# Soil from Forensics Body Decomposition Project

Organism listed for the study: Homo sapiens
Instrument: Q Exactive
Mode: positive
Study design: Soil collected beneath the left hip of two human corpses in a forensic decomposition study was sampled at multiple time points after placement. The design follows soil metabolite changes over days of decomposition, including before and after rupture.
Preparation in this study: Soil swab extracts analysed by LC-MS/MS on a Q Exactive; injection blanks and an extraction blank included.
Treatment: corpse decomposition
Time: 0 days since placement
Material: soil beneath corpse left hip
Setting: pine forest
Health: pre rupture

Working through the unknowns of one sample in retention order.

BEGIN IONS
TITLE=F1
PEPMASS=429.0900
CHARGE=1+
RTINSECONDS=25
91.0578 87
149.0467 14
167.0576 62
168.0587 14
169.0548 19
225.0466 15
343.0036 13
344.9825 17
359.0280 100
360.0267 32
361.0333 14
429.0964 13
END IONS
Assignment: Likely siloxane background ion. Confidence 0.95.

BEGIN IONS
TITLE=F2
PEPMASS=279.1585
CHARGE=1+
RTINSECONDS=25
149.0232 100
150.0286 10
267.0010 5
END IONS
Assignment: C16H23O4+; most likely C16H22O4 as [M+H]+. No structure assigned. Likely class: Benzene and substituted derivatives. Confidence 0.87.
Ranked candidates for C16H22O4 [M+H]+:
0.30 Dibutyl phthalate, CCCCOC(=O)c1ccccc1C(=O)OCCCC
0.06 Diisobutyl phthalate, CC(C)COC(=O)c1ccccc1C(=O)OCC(C)C
0.04 di-sec-butyl phthalate, CCC(C)OC(=O)c1ccccc1C(=O)OC(C)CC
0.60 none of these
Peak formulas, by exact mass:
149.0232 C8H5O3+ (loss of C8H18O)

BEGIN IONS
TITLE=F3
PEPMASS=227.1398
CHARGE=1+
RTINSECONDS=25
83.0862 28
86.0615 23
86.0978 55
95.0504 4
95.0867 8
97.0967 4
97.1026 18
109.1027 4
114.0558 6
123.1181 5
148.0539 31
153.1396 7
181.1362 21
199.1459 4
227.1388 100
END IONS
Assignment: C11H19N2O3+; most likely C11H18N2O3 as [M+H]+. No structure assigned.

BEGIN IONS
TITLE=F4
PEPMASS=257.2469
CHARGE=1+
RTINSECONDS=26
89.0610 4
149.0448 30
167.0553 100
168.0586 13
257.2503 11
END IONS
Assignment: Likely siloxane background ion. Confidence 0.95.

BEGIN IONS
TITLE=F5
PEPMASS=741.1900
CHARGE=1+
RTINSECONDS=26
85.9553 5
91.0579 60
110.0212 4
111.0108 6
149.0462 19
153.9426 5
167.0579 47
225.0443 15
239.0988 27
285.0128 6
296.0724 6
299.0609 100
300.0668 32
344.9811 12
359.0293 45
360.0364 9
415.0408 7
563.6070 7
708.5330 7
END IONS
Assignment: Likely siloxane background ion. Confidence 0.95.

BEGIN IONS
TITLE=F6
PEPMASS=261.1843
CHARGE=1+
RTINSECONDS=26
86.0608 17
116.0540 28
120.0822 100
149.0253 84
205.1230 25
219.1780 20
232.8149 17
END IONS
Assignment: Neutral losses: C4H8 to 205.1230.

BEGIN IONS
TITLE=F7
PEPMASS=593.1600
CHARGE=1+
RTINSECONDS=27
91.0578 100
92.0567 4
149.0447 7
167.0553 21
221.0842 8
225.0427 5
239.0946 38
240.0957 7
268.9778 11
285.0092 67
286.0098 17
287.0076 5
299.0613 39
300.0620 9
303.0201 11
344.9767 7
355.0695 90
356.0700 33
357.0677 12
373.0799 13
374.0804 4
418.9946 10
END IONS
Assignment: Likely siloxane background ion. Confidence 0.95.

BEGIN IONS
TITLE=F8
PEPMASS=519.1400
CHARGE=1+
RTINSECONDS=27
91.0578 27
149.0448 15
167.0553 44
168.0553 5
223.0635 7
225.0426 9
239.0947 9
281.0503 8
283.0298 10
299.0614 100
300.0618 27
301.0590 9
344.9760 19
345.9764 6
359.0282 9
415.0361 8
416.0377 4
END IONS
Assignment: Likely siloxane background ion. Confidence 0.95.

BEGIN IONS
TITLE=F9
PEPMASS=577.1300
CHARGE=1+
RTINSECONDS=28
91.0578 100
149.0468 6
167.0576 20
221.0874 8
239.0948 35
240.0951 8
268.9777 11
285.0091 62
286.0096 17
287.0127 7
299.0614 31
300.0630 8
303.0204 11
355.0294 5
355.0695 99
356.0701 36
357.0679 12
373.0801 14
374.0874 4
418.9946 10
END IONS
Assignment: Likely siloxane background ion. Confidence 0.95.

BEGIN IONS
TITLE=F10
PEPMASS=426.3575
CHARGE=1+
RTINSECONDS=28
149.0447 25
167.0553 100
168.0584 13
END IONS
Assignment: Likely siloxane background ion. Confidence 0.95.

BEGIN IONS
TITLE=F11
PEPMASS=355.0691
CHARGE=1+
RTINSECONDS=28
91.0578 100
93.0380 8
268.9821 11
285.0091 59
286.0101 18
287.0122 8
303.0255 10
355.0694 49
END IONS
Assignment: Likely siloxane background ion. Confidence 0.95.

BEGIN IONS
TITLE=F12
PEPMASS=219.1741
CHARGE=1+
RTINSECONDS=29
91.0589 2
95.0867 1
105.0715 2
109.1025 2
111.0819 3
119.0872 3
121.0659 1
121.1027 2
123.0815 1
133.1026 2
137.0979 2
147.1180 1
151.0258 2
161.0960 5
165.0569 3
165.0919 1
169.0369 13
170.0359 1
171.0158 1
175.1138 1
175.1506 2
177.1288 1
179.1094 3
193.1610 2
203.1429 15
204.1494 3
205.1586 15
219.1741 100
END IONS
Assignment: Ion formula probably C15H23O+.

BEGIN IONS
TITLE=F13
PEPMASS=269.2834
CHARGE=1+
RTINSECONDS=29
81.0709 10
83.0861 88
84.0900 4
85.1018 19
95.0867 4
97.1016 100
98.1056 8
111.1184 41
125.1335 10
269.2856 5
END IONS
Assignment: Ion formula probably C18H37O+. This spectrum alone may not be enough to confirm it. Confidence 0.59.
Peak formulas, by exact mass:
81.0709 C6H9+ (loss of C12H28O)
83.0861 C6H11+ (loss of C12H26O)
85.1018 C6H13+ (loss of C12H24O)
97.1016 C7H13+ (loss of C11H24O)
125.1335 C9H17+ (loss of C9H20O)
269.2856 C18H37O+ (precursor)

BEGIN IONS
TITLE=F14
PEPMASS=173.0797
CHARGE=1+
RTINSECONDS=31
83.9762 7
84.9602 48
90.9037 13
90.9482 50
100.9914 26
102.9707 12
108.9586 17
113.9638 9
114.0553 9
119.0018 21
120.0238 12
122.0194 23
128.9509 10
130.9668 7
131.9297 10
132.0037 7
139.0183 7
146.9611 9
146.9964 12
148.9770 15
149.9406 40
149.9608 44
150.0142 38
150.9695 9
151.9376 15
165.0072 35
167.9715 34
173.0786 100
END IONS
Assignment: Fragments with one fitting formula: 114.0553 C5H8NO2+.

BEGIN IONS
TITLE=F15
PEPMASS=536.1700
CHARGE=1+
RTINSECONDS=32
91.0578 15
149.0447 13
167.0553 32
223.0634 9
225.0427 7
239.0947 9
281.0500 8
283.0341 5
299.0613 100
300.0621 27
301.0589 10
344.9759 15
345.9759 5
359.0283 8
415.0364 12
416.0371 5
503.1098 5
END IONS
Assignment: Likely siloxane background ion. Confidence 0.95.
